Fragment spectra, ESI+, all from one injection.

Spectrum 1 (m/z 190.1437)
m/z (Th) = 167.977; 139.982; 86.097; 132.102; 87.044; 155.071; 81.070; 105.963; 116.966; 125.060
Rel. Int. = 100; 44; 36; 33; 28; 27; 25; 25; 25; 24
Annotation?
Tentative composition C9H20NO3+. Much of the strong signal is not assigned to this ion. RT = 0.7 min

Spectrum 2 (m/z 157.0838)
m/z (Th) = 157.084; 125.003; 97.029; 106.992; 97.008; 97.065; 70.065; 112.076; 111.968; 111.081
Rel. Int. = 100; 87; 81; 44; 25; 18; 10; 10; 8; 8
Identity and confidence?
No confident formula. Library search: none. RT = 0.7 min

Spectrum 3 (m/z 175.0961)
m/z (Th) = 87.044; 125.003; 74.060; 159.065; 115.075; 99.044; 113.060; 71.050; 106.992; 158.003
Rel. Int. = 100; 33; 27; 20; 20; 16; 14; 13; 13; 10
annotation = C4H7O2+ loss of C4H8O2; -; -; C7H11O4+ loss of CH4; C6H11O2+ loss of C2H4O2; C5H7O2+ loss of C3H8O2; C6H9O2+ loss of C2H6O2; C4H7O+; -; -
Best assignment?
Likely formula C8H14O4 ([M+H]+, ion C8H15O4+). Estimated probability 0.88. RT = 0.6 min

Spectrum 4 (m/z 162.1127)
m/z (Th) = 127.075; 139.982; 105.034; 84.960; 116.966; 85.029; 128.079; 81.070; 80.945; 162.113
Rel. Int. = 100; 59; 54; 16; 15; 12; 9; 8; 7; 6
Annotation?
Likely formula C7H12O3 ([M+NH4]+, ion C7H16NO3+). Much of the strong signal is not assigned to this ion. RT = 0.7 min

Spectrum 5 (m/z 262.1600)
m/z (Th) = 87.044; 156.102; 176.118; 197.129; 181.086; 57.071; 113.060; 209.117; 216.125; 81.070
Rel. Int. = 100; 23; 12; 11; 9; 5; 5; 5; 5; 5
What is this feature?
Low-mass fragments fit 87.044 C4H7O2+, 57.071 C4H9+. No confident formula. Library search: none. RT = 0.7 min

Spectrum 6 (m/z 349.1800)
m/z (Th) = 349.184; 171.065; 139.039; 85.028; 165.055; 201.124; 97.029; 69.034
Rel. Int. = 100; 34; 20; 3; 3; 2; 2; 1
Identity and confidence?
Low-mass fragments fit 85.028 C4H5O2+. Tentative formulas, best first: C15H29N2O5S+, score 0.16. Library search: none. RT = 0.7 min

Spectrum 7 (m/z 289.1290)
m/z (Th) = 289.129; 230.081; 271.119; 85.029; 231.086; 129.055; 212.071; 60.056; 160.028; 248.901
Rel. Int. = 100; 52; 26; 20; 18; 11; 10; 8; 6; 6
annotation = C14H17N4O3+ (precursor); C13H12NO3+ loss of CH5N3; C14H15N4O2+ loss of H2O; C4H5O2+; -; C6H9O3+; C13H10NO2+ loss of CH7N3O; -; -; -
Best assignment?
Ion formula C14H17N4O3+; adduct and structure open. This scan alone may not settle the call. Estimated probability 0.91. RT = 0.7 min

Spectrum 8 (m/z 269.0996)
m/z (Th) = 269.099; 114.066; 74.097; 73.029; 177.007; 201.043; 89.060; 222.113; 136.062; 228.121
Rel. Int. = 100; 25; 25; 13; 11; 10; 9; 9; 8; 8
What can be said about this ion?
Low-mass fragments fit 89.060 C4H9O2+, 74.097 C4H12N+, 73.029 C3H5O2+. Possible markers: 89.060 (polyethylene glycol unit). No confident formula. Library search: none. RT = 0.6 min

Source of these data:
Organism or sample type: Homo sapiens
MS platform: Q Exactive
Run details: time: day 3; material: feces; method: C18 reverse phase, positive ESI, Q Exactive; extract: ethanol-water (9:1)
Keywords: SEED, untargeted metabolomics, fecal
